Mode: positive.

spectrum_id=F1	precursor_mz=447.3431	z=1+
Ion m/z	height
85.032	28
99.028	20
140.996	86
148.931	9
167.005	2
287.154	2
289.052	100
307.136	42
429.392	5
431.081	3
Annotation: Tentative composition C28H47O4+. This scan alone may not settle the call. Some main peaks are unassigned, so the spectrum may be mixed. RT = 3416 s

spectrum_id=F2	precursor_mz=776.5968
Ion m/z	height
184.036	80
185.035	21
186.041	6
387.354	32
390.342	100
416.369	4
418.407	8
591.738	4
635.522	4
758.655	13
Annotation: Tentative composition C46H82NO8+. This scan alone may not settle the call. Some main peaks are unassigned, so the spectrum may be mixed. RT = 3420 s

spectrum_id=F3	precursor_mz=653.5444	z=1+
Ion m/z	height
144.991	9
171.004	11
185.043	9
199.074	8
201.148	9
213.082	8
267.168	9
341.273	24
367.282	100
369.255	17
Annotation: The ion is C43H73O4+. Likely class: Glycerolipids. This scan alone may not settle the call. RT = 3422 s.
Peak formulas, by exact mass: m/z 367.282 C22H39O4+ | m/z 201.148 C11H21O3+

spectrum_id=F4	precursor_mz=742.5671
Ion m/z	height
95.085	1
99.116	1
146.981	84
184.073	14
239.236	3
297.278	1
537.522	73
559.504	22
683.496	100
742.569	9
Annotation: Tentative composition C40H82NNaO7P+. Likely class: Glycerophospholipids. RT = 3432 s.
Peak formulas, by exact mass: m/z 742.569 precursor | m/z 683.496 C37H73NaO7P+ (loss of C3H9N) | m/z 559.504 C35H68NaO3+ (loss of C5H14NO4P) | m/z 537.522 C35H69O3+ | m/z 146.981 C2H5NaO4P+

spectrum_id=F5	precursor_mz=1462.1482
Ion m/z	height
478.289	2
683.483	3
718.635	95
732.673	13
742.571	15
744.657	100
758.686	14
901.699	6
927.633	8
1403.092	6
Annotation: The ion is C80H164N2NaO14P2+. Another ion of the same compound would help confirm this. Some main peaks are unassigned, so the spectrum may be mixed. RT = 3437 s

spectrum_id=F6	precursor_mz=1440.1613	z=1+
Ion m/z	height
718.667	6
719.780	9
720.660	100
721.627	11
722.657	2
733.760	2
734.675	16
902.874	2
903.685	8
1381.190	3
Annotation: Tentative composition C80H165N2O14P2+. Another ion of the same compound would help confirm this. Some main peaks are unassigned, so the spectrum may be mixed. RT = 3444 s

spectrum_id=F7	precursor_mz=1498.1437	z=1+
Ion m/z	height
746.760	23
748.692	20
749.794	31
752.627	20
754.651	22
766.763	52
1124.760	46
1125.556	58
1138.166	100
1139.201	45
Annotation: Tentative composition C82H164NO17P2+. The selected precursor is its M+1 isotope peak. RT = 3450 s

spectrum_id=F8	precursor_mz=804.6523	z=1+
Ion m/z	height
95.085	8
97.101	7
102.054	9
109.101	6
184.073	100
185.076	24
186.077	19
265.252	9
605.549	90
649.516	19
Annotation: Fragments with one fitting formula: 109.101 C8H13+, 102.054 C4H8NO2+, 97.101 C7H13+, 95.085 C7H11+. No confident formula. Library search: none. RT = 3451 s

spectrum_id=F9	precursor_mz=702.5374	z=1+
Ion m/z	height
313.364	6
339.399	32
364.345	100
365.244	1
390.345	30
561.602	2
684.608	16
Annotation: The ion is C39H77NO7P+. This scan alone may not settle the call. Some main peaks are unassigned, so the spectrum may be mixed. RT = 3453 s

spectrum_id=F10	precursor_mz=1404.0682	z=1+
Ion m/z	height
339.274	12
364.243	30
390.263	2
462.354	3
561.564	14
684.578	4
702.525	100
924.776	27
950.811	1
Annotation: Tentative composition C78H153N2O14P2+. Another ion of the same compound would help confirm this. Some main peaks are unassigned, so the spectrum may be mixed. RT = 3463 s

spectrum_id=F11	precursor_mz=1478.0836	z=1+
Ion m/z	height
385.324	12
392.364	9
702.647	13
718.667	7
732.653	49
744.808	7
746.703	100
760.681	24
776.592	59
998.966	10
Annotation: Tentative composition C82H156N2NaO14P2+. Another ion of the same compound would help confirm this. Some main peaks are unassigned, so the spectrum may be mixed. RT = 3463 s

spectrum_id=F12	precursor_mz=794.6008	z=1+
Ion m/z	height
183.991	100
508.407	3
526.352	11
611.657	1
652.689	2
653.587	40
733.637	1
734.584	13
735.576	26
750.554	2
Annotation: Tentative composition C46H85NO7P+. RT = 3463 s.
Peak formulas, by exact mass: m/z 734.584 C44H81NO5P+ (loss of C2H4O2) | m/z 653.587 C44H77O3+ (loss of C2H8NO4P) | m/z 183.991 C7H5O4P+•

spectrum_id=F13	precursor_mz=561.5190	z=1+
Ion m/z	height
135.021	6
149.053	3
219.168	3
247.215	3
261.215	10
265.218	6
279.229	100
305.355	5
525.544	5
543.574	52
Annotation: Tentative composition C37H69O3+. This scan alone may not settle the call. RT = 3464 s

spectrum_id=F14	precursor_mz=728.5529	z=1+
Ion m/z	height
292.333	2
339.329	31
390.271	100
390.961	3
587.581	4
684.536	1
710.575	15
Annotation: Tentative composition C41H79NO7P+. This scan alone may not settle the call. RT = 3471 s

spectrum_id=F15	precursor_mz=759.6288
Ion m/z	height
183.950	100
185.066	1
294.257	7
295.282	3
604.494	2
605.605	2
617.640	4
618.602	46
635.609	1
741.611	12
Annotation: Tentative composition C43H88N2O6P+. This scan alone may not settle the call. Some main peaks are unassigned, so the spectrum may be mixed. RT = 3474 s

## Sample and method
Organism: Homo sapiens
Instrument: LTQ Orbitrap Velos
Preparation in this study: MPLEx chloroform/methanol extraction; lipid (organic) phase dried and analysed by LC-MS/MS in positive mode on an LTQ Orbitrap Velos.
Method: lipidomics, positive mode
Treatment: MERS-CoV delta35 mutant infection
Material: Calu-3 2B4 cells
Time: 0 hours
Study: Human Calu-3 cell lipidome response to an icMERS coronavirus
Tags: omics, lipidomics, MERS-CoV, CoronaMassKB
